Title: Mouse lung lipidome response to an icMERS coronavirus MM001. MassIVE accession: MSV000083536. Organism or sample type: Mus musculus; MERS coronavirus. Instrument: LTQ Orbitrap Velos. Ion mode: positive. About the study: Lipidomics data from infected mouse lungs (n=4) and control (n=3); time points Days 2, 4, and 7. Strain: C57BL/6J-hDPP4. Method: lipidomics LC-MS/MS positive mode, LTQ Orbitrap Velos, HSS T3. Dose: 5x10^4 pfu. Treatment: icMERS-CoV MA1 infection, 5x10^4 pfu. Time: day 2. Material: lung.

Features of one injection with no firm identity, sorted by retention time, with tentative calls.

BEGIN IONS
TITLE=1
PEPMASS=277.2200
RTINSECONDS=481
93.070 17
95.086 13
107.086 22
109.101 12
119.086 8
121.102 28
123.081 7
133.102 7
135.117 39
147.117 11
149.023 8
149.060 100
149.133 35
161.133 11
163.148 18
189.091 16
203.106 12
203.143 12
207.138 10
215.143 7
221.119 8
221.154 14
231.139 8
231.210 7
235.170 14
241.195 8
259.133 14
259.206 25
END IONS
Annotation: No annotation.

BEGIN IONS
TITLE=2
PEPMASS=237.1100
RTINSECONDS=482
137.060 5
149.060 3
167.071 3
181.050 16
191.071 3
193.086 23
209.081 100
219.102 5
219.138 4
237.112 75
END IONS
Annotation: Ion C13H17O4+, likely [M+H]+ of C13H16O4; structure open.
Peak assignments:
- m/z 137.060 C8H9O2+
- m/z 181.050 C9H9O4+ loss of C4H8
- m/z 193.086 C11H13O3+ loss of C2H4O
- m/z 209.081 C11H13O4+ loss of C2H4
- m/z 219.102 C13H15O3+ loss of H2O
- m/z 237.112 C13H17O4+ precursor

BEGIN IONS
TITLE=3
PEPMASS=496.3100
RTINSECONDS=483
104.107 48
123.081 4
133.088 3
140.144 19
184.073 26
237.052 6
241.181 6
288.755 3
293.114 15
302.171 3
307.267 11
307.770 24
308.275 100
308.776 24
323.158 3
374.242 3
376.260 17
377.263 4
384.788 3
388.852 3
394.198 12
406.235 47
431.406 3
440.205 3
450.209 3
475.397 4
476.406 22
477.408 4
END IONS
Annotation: By mass alone: 140.144 C9H18N+, 104.107 C5H14NO+. Possible markers: 104.107 (choline).
